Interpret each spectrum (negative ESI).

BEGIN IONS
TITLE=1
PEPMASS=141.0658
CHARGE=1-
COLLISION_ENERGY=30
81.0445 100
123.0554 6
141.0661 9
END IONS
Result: Ion formula probably C6H9N2O2-. A better scan would help confirm this. Confidence 0.76. RT = 402 s.
Peak formulas, by exact mass: m/z 81.0445 C4H5N2- (loss of C2H4O2); m/z 123.0554 C6H7N2O- (loss of H2O); m/z 141.0661 C6H9N2O2- (precursor)

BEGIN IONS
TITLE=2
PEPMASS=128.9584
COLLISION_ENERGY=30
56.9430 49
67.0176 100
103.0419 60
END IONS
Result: Ion formula probably C3HN2S2-. RT = 403 s

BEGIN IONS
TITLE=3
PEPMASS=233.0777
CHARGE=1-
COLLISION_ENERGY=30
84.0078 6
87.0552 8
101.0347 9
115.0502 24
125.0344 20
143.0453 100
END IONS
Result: [M-H]- of C8H14N2O6; best candidate, uncertain: O=CNCC(=O)NC1OC(CO)C(O)C1O. Class: Carboxylic acids and derivatives. Confidence 0.54. RT = 405 s.
Peak formulas, by exact mass: m/z 84.0078 C3H2NO2-; m/z 87.0552 C3H7N2O-; m/z 101.0347 C3H5N2O2-; m/z 115.0502 C4H7N2O2-; m/z 125.0344 C5H5N2O2-; m/z 143.0453 C5H7N2O3- (loss of C3H6O3)
Possible structures for C8H14N2O6 [M-H]- (probability): O=CNCC(=O)NC1OC(CO)C(O)C1O, p=0.54; NC(=O)CN(C=O)C1OC(CO)C(O)C1O, p=0.03; O=CNCC(=O)NC1OCC(O)C(O)C1O (in silico), p=0.03; not listed, p=0.40

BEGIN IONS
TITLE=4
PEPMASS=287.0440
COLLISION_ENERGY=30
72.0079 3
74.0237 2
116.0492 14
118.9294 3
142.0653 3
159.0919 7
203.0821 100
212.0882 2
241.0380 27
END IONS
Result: Small ions: 116.0492 C8H6N-. Tentative formulas, best first: C11H12ClN2O5-, score 0.41. RT = 406 s

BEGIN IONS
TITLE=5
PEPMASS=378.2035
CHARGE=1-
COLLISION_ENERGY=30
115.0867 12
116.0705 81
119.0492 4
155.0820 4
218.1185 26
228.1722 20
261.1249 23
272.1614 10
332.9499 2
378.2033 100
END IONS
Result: Small ions: 116.0705 C5H10NO2-, 115.0867 C5H11N2O-. RT = 407 s

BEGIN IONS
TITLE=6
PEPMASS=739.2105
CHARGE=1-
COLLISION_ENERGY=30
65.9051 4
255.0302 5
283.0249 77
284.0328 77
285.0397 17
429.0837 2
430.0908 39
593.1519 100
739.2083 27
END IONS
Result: Ion formula C33H39O19-; adduct and structure open. RT = 407 s

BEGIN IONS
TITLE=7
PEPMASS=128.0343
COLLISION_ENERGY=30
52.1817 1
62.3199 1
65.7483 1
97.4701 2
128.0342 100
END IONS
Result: Ion formula probably C5H6NO3-. A better scan would help confirm this. RT = 410 s

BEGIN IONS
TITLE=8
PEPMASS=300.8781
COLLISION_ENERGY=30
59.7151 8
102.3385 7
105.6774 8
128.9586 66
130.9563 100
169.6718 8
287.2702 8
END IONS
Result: Reads as inorganic or metal-containing ion. A better scan would help confirm this. Confidence 0.78. RT = 411 s

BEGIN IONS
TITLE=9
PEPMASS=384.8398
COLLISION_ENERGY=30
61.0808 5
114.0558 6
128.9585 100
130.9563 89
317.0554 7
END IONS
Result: Reads as inorganic or metal-containing ion. Confidence 0.65. RT = 411 s

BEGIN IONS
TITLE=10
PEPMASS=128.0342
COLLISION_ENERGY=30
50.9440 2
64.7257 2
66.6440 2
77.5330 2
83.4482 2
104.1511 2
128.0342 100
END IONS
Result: Ion formula C5H6NO3-; adduct and structure open. A better scan would help confirm this. RT = 414 s

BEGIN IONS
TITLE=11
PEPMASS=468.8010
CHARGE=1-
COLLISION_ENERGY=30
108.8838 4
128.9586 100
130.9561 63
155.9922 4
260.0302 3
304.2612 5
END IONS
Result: Reads as inorganic or metal-containing ion. A better scan would help confirm this. Confidence 0.78. RT = 414 s

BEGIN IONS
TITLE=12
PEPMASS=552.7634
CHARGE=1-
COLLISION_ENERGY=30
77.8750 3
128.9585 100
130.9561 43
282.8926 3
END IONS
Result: Reads as inorganic or metal-containing ion. Confidence 0.65. RT = 414 s

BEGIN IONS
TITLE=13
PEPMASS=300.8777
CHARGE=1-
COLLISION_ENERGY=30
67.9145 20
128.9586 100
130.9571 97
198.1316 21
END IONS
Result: Reads as inorganic or metal-containing ion. Confidence 0.65. RT = 415 s

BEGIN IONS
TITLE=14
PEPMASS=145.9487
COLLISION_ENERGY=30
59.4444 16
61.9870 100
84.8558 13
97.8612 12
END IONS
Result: Reads as inorganic or metal-containing ion. Confidence 0.80. RT = 417 s

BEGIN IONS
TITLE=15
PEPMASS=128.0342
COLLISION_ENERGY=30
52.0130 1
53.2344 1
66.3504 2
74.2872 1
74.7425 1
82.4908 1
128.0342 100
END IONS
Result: Ion formula probably C5H6NO3-. A better scan would help confirm this. RT = 417 s

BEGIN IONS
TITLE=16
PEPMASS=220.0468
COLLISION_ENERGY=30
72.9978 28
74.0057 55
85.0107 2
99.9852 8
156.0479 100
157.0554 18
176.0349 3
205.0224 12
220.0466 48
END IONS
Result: Ion formula probably C8H14NO2S2-. Confidence 0.60. RT = 417 s.
Peak formulas, by exact mass: m/z 74.0057 C2H4NS-; m/z 99.9852 C3H2NOS-; m/z 156.0479 C7H10NOS- (loss of CH4OS); m/z 220.0466 C8H14NO2S2- (precursor)

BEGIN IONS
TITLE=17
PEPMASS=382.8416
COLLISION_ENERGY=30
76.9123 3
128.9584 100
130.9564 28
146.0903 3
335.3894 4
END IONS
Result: Reads as inorganic or metal-containing ion. Confidence 0.65. RT = 418 s

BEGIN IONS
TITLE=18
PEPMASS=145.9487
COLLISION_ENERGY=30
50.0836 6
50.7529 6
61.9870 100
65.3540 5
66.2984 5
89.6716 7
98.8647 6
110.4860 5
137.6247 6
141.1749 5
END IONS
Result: Reads as inorganic or metal-containing ion. A better scan would help confirm this. Confidence 0.78. RT = 420 s

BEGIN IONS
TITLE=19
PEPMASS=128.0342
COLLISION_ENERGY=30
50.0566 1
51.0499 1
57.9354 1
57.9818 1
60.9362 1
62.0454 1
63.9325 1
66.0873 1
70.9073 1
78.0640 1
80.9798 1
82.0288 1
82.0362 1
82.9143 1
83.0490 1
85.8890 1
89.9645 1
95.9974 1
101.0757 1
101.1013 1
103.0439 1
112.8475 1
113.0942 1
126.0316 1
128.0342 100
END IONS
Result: Ion formula probably C5H6NO3-. A better scan would help confirm this. RT = 420 s

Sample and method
Source: Arabidopsis thaliana
Acquired on: Thermo Q Exactive HF hybrid Orbitrap
Method: HILIC amide, negative mode
Material: plant tissue
Title: Arabidopsis Nit1 knockout metabolomics
Accession: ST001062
